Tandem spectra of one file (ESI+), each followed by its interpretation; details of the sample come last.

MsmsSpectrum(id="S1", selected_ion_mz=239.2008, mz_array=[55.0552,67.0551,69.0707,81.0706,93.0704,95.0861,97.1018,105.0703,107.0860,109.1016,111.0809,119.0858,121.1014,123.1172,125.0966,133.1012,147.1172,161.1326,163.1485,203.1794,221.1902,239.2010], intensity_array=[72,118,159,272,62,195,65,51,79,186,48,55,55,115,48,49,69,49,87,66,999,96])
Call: Ion C15H27O2+, likely [M+H]+ of C15H26O2; structure open. Collision energy 27.5.
Fragment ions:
  55.0552 C4H7+
  67.0551 C5H7+
  69.0707 C5H9+
  81.0706 C6H9+
  93.0704 C7H9+
  95.0861 C7H11+
  97.1018 C7H13+
  105.0703 C8H9+
  107.0860 C8H11+
  109.1016 C8H13+
  111.0809 C7H11O+
  119.0858 C9H11+
  121.1014 C9H13+
  123.1172 C9H15+
  125.0966 C8H13O+
  161.1326 C12H17+ (loss of C3H10O2)
  163.1485 C12H19+ (loss of C3H8O2)
  203.1794 C15H23+ (loss of 2 H2O)
  221.1902 C15H25O+ (loss of H2O)
  239.2010 precursor

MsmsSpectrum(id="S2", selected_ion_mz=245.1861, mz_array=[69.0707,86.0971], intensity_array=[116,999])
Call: [M+H]+ of C12H24N2O3; a weak lead is H-Leu-Ile-OH, CCC(C)C(NC(=O)C(N)CC(C)C)C(=O)O or something close to it. Likely class: Carboxylic acids and derivatives. Collision energy 27.5.
Possible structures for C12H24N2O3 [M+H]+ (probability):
  Isoleucylisoleucine, CCC(C)C(N)C(=O)NC(C(=O)O)C(C)CC 0.06
  Leucylleucine, CC(C)CC(N)C(=O)NC(CC(C)C)C(=O)O 0.05
  H-Leu-Ile-OH, CCC(C)C(NC(=O)C(N)CC(C)C)C(=O)O 0.05
  H-Ile-Leu-OH, CCC(C)C(N)C(=O)NC(CC(C)C)C(=O)O 0.04
  none of these 0.80
Fragment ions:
  69.0707 C5H9+
  86.0971 C5H12N+

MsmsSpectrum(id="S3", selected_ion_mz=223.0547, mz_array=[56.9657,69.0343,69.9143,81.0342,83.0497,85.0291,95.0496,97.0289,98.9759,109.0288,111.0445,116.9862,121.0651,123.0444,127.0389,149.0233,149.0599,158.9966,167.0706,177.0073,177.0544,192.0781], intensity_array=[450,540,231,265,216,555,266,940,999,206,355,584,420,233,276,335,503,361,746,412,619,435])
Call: Small ions: 123.0444 C7H7O2+, 121.0651 C8H9O+, 111.0445 C6H7O2+, 109.0288 C6H5O2+, 97.0289 C5H5O2+, 95.0496 C6H7O+, 83.0497 C5H7O+. Collision energy 27.5.

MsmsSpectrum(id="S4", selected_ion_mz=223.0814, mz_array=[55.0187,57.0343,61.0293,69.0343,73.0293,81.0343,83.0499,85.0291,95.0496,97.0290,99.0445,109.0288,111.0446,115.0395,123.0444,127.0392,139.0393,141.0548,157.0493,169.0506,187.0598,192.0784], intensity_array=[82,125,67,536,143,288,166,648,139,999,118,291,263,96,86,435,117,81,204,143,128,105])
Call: Ion C8H15O7+, likely [M+H]+ of C8H14O7; structure open. Collision energy 27.5.
Fragment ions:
  55.0187 C3H3O+
  57.0343 C3H5O+
  61.0293 C2H5O2+
  69.0343 C4H5O+
  73.0293 C3H5O2+
  81.0343 C5H5O+
  83.0499 C5H7O+
  85.0291 C4H5O2+
  95.0496 C6H7O+
  97.0290 C5H5O2+
  99.0445 C5H7O2+
  109.0288 C6H5O2+
  111.0446 C6H7O2+
  115.0395 C5H7O3+
  123.0444 C7H7O2+
  127.0392 C6H7O3+ (loss of C2H8O4)
  139.0393 C7H7O3+ (loss of CH8O4)
  141.0548 C7H9O3+ (loss of CH6O4)
  157.0493 C7H9O4+ (loss of CH6O3)
  169.0506 C8H9O4+ (loss of 3 H2O)
  187.0598 C8H11O5+ (loss of 2 H2O)

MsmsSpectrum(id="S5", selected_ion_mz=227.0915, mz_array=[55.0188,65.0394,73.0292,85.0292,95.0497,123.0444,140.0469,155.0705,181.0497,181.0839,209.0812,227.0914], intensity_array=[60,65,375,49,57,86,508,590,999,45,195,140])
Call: [M+H]+ of C11H14O5, probably COc1cc(C(=O)CCO)cc(OC)c1O. Likely class: Organooxygen compounds. Collision energy 27.5.
Possible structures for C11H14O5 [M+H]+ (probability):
  COc1cc(C(=O)CCO)cc(OC)c1O 0.72
  none of these 0.28
Fragment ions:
  55.0188 C3H3O+
  65.0394 C5H5+
  73.0292 C3H5O2+
  85.0292 C4H5O2+
  95.0497 C6H7O+
  123.0444 C7H7O2+
  140.0469 C7H8O3+•
  155.0705 C8H11O3+ (loss of C3H4O2)
  181.0497 C9H9O4+ (loss of C2H6O)
  209.0812 C11H13O4+ (loss of H2O)
  227.0914 precursor

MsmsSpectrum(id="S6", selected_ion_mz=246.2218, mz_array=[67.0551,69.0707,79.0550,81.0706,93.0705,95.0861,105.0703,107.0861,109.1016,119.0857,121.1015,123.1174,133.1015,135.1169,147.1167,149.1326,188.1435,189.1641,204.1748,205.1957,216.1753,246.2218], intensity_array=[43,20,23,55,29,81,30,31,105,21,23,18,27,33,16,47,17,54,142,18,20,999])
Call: Ion C17H28N+, likely [M+H]+ of C17H27N; structure open. Collision energy 27.5.
Fragment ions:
  67.0551 C5H7+
  69.0707 C5H9+
  79.0550 C6H7+
  81.0706 C6H9+
  93.0705 C7H9+
  95.0861 C7H11+
  105.0703 C8H9+
  107.0861 C8H11+
  109.1016 C8H13+
  119.0857 C9H11+
  121.1015 C9H13+
  123.1174 C9H15+
  133.1015 C10H13+
  135.1169 C10H15+
  147.1167 C11H15+ (loss of C6H13N)
  149.1326 C11H17+ (loss of C6H11N)
  188.1435 C13H18N+ (loss of C4H10)
  189.1641 C14H21+ (loss of C3H7N)
  204.1748 C14H22N+ (loss of C3H6)
  205.1957 C15H25+ (loss of C2H3N)
  216.1753 C15H22N+ (loss of C2H6)
  246.2218 precursor

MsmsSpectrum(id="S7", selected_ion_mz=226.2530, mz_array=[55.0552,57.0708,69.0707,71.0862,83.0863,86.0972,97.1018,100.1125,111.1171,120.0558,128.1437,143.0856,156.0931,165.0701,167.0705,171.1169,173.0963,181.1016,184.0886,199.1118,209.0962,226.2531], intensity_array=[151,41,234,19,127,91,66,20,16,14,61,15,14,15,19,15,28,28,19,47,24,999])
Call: Ion C15H32N+, likely [M+H]+ of C15H31N; structure open. Collision energy 27.5.
Possible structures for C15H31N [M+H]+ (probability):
  2-methyl-6-nonylpiperidine, CCCCCCCCCC1CCCC(C)N1 0.21
  2-hexyl-5-pentylpyrrolidine, CCCCCCC1CCC(CCCCC)N1 0.08
  Pyrrolidine, 2-butyl-5-heptyl-, (2R,5R)-rel-, CCCCCCCC1CCC(CCCC)N1 0.05
  none of these 0.66
Fragment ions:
  55.0552 C4H7+
  57.0708 C4H9+
  69.0707 C5H9+
  71.0862 C5H11+
  83.0863 C6H11+
  86.0972 C5H12N+
  97.1018 C7H13+
  100.1125 C6H14N+
  111.1171 C8H15+
  128.1437 C8H18N+ (loss of C7H14)
  226.2531 precursor

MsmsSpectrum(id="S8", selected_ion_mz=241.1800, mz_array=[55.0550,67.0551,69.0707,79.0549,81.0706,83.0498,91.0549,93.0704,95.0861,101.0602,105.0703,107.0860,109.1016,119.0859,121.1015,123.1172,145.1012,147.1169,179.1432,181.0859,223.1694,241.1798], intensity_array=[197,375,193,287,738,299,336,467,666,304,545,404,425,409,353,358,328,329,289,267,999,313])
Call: Ion C14H25O3+, likely [M+H]+ of C14H24O3; structure open. Collision energy 27.5.
Fragment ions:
  55.0550 C4H7+
  67.0551 C5H7+
  69.0707 C5H9+
  79.0549 C6H7+
  81.0706 C6H9+
  83.0498 C5H7O+
  91.0549 C7H7+
  93.0704 C7H9+
  95.0861 C7H11+
  101.0602 C5H9O2+
  105.0703 C8H9+
  107.0860 C8H11+
  109.1016 C8H13+
  119.0859 C9H11+
  121.1015 C9H13+
  123.1172 C9H15+
  145.1012 C11H13+ (loss of C3H12O3)
  147.1169 C11H15+ (loss of C3H10O3)
  179.1432 C12H19O+ (loss of C2H6O2)
  223.1694 C14H23O2+ (loss of H2O)
  241.1798 precursor

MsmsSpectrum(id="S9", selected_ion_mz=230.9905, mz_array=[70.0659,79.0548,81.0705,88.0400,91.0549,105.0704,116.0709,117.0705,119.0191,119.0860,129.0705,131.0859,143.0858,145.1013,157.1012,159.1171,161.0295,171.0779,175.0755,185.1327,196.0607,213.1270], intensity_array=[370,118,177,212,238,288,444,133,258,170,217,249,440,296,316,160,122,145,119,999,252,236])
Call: No confident match or formula. Collision energy 27.5.

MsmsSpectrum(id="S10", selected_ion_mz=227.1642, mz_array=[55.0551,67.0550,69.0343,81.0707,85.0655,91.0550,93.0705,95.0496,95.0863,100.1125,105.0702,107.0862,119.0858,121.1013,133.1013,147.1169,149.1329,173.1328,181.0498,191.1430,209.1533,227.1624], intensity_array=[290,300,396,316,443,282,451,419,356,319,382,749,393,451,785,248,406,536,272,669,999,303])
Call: Ion C13H23O3+, likely [M+H]+ of C13H22O3; structure open. Collision energy 27.5.
Possible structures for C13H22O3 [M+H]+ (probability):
  tridecane-2,7,12-trione, CC(=O)CCCCC(=O)CCCCC(C)=O 0.20
  none of these 0.80
Fragment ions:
  55.0551 C4H7+
  67.0550 C5H7+
  69.0343 C4H5O+
  81.0707 C6H9+
  85.0655 C5H9O+
  91.0550 C7H7+
  93.0705 C7H9+
  95.0496 C6H7O+
  95.0863 C7H11+
  105.0702 C8H9+
  107.0862 C8H11+
  119.0858 C9H11+
  121.1013 C9H13+
  133.1013 C10H13+ (loss of C3H10O3)
  147.1169 C11H15+ (loss of C2H8O3)
  149.1329 C11H17+ (loss of C2H6O3)
  173.1328 C13H17+ (loss of 3 H2O)
  191.1430 C13H19O+ (loss of 2 H2O)
  209.1533 C13H21O2+ (loss of H2O)
  227.1624 precursor

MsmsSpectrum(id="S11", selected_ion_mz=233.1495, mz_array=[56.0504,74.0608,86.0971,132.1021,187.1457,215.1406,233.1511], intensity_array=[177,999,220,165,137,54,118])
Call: Ion C10H21N2O4+, likely [M+H]+ of C10H20N2O4; structure open. Likely class: Carboxylic acids and derivatives. Collision energy 27.5.
Possible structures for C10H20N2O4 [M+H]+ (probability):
  Threonylleucine, CC(C)CC(NC(=O)C(N)C(C)O)C(=O)O 0.30
  Thr-Ile, CCC(C)C(NC(=O)C(N)C(C)O)C(=O)O 0.10
  none of these 0.60
Fragment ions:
  56.0504 C3H6N+
  74.0608 C3H8NO+
  86.0971 C5H12N+
  132.1021 C6H14NO2+
  233.1511 precursor

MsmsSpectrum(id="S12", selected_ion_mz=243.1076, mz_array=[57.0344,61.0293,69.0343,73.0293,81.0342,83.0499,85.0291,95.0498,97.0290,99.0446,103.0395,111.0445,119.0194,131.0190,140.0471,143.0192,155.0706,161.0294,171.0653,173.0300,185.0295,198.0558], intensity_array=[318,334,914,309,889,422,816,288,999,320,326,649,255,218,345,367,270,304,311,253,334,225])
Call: Tentatively OCC(O)C(O)C(O)C(O)C(O)C(O)CO (C8H18O8, [M+H]+). Collision energy 27.5.
Possible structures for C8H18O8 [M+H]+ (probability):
  OCC(O)C(O)C(O)C(O)C(O)C(O)CO 0.65
  none of these 0.35
Fragment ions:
  57.0344 C3H5O+
  61.0293 C2H5O2+
  69.0343 C4H5O+
  73.0293 C3H5O2+
  81.0342 C5H5O+
  83.0499 C5H7O+
  85.0291 C4H5O2+
  95.0498 C6H7O+
  97.0290 C5H5O2+
  99.0446 C5H7O2+
  103.0395 C4H7O3+
  111.0445 C6H7O2+
  140.0471 C7H8O3+•
  143.0192 C2H7O7+
  171.0653 C8H11O4+ (loss of H8O4)
  173.0300 C3H9O8+ (loss of C5H10)
  185.0295 C4H9O8+ (loss of C4H10)

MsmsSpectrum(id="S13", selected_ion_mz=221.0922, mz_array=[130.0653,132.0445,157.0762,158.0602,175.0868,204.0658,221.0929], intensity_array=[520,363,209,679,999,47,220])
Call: Tentatively Oxindolylalanine, NC(CC1C(=O)Nc2ccccc21)C(=O)O (C11H12N2O3, [M+H]+). Likely class: Indoles and derivatives. Collision energy 27.5.
Possible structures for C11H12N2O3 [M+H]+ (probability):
  Oxindolylalanine, NC(CC1C(=O)Nc2ccccc21)C(=O)O 0.63
  O=C(O)C1CC2c3ccccc3NOC2N1 0.04
  2-(3-amino-2-oxo-3,4-dihydro-1H-quinolin-4-yl)acetic acid, NC1C(=O)Nc2ccccc2C1CC(=O)O 0.04
  O=C(O)C1CC2(O)c3ccccc3NC2N1 0.03
  none of these 0.26
Fragment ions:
  130.0653 C9H8N+ (loss of C2H5NO3)
  132.0445 C8H6NO+ (loss of C3H7NO2)
  157.0762 C10H9N2+ (loss of CH2O2 + H2O)
  158.0602 C10H8NO+ (loss of CH5NO2)
  175.0868 C10H11N2O+ (loss of CH2O2)
  204.0658 C11H10NO3+ (loss of NH3)
  221.0929 precursor

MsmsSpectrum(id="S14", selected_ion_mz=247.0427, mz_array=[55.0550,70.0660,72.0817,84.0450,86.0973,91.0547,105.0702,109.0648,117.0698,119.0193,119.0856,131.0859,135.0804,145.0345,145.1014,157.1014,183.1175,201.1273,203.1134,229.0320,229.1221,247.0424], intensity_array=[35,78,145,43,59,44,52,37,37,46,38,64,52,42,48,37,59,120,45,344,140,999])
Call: Precursor loses H2O to 229.0320. Small ions: 117.0698 C9H9+, 109.0648 C7H9O+, 105.0702 C8H9+, 91.0547 C7H7+, 84.0450 C4H6NO+. Collision energy 27.5.

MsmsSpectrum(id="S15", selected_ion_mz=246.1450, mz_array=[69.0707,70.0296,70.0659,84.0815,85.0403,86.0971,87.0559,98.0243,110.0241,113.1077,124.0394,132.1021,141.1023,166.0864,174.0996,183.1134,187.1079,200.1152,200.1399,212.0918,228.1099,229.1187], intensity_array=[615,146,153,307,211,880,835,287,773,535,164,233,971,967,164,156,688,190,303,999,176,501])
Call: Ion C10H20N3O4+, likely [M+H]+ of C10H19N3O4; structure open. Likely class: Carboxylic acids and derivatives. Collision energy 27.5.
Possible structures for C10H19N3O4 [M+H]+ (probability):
  Asparaginyl-Isoleucine, CCC(C)C(NC(=O)C(N)CC(N)=O)C(=O)O 0.18
  Asn-Leu, CC(C)CC(NC(=O)C(N)CC(N)=O)C(=O)O 0.04
  none of these 0.78
Fragment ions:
  69.0707 C5H9+
  70.0296 C3H4NO+
  70.0659 C4H8N+
  84.0815 C5H10N+
  85.0403 C3H5N2O+
  86.0971 C5H12N+
  87.0559 C3H7N2O+
  98.0243 C4H4NO2+
  110.0241 C5H4NO2+
  113.1077 C6H13N2+
  124.0394 C6H6NO2+
  132.1021 C6H14NO2+
  141.1023 C7H13N2O+
  166.0864 C9H12NO2+ (loss of CH8N2O2)
  183.1134 C9H15N2O2+ (loss of CH5NO2)
  187.1079 C8H15N2O3+ (loss of C2H5NO)
  200.1399 C9H18N3O2+ (loss of CH2O2)
  229.1187 C10H17N2O4+ (loss of NH3)

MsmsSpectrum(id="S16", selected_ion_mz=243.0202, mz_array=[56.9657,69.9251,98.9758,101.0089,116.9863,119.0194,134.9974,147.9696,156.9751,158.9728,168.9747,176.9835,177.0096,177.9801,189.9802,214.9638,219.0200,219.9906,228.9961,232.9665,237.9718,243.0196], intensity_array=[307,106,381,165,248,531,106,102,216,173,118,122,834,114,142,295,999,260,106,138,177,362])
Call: No annotation. Collision energy 27.5.

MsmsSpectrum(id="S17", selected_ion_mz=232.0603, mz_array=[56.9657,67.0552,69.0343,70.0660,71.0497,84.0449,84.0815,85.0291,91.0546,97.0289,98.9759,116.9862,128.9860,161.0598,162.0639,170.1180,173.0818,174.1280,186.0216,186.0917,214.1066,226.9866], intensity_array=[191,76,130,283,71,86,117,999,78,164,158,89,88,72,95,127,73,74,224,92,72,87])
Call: Small ions: 97.0289 C5H5O2+, 91.0546 C7H7+, 84.0449 C4H6NO+, 71.0497 C4H7O+. Collision energy 27.5.

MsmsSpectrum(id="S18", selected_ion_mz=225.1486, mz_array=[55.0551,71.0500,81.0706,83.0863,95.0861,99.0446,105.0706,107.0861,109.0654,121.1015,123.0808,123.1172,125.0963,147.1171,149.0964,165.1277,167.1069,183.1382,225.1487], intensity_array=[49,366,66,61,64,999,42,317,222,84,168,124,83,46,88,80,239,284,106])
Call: Ion C13H21O3+, likely [M+H]+ of C13H20O3; structure open. Collision energy 27.5.
Fragment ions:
  55.0551 C4H7+
  71.0500 C4H7O+
  81.0706 C6H9+
  83.0863 C6H11+
  95.0861 C7H11+
  99.0446 C5H7O2+
  105.0706 C8H9+
  107.0861 C8H11+
  109.0654 C7H9O+
  121.1015 C9H13+
  123.0808 C8H11O+
  123.1172 C9H15+
  125.0963 C8H13O+
  147.1171 C11H15+ (loss of C2H6O3)
  149.0964 C10H13O+ (loss of C3H8O2)
  165.1277 C11H17O+ (loss of C2H4O2)
  167.1069 C10H15O2+ (loss of C3H6O)
  183.1382 C11H19O2+ (loss of C2H2O)
  225.1487 precursor

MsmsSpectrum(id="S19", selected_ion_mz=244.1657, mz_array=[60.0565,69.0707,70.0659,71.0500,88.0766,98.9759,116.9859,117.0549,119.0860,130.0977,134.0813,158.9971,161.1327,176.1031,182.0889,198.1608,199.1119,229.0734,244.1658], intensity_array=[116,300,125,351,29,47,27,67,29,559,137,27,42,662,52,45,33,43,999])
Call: Ion formula probably C11H22N3O3+. Collision energy 27.5.
Fragment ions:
  69.0707 C5H9+
  70.0659 C4H8N+
  71.0500 C4H7O+
  88.0766 C4H10NO+
  117.0549 C5H9O3+
  119.0860 C9H11+
  130.0977 C5H12N3O+
  134.0813 C5H12NO3+
  176.1031 C6H14N3O3+ (loss of C5H8)
  198.1608 C10H20N3O+ (loss of CH2O2)
  244.1658 precursor

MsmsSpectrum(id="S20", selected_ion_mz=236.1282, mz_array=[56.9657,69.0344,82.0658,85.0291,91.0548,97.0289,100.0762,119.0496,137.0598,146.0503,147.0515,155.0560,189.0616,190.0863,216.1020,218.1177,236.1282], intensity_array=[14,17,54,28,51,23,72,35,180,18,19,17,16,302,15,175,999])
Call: Ion C13H18NO3+, likely [M+H]+ of C13H17NO3; structure open. Collision energy 27.5.
Possible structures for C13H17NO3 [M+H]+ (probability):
  Oc1cc2c(cc1O)C1CC(O)CCN1CC2 (in silico) 0.13
  none of these 0.87
Fragment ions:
  69.0344 C4H5O+
  82.0658 C5H8N+
  85.0291 C4H5O2+
  91.0548 C7H7+
  97.0289 C5H5O2+
  100.0762 C5H10NO+
  119.0496 C8H7O+
  137.0598 C8H9O2+ (loss of C5H9NO)
  190.0863 C11H12NO2+ (loss of C2H6O)
  218.1177 C13H16NO2+ (loss of H2O)
  236.1282 precursor

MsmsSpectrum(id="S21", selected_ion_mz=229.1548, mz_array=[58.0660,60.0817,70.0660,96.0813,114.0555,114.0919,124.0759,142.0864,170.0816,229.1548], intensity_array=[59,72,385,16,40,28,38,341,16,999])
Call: Tentatively Tmap, CC(C(=O)N1CCCC1C(=O)[O-])[N+](C)(C)C (C11H21N2O3, [M]+). Likely class: Carboxylic acids and derivatives. Collision energy 27.5.
Possible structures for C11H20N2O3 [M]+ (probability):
  Tmap, CC(C(=O)N1CCCC1C(=O)[O-])[N+](C)(C)C 0.70
  none of these 0.30
Fragment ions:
  58.0660 C3H8N+
  60.0817 C3H10N+
  70.0660 C4H8N+
  96.0813 C6H10N+
  114.0555 C5H8NO2+
  114.0919 C6H12NO+
  124.0759 C7H10NO+
  142.0864 C7H12NO2+ (loss of C4H9NO)
  170.0816 C8H12NO3+ (loss of C3H9N)
  229.1548 precursor

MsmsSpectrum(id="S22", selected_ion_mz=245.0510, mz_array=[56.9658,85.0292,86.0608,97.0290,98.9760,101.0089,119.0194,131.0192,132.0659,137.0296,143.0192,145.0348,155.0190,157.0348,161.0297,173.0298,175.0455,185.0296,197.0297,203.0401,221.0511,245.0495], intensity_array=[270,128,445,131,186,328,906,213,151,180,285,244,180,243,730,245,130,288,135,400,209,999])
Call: Precursor loses C2H2O to 203.0401, C2H4O2 to 185.0296. Collision energy 27.5.

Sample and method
Study organism: Laurus nobilis
Instrument: Q Exactive
Study: Reference metabolome of Laurus nobilis, several tissues, redundant spectra removed
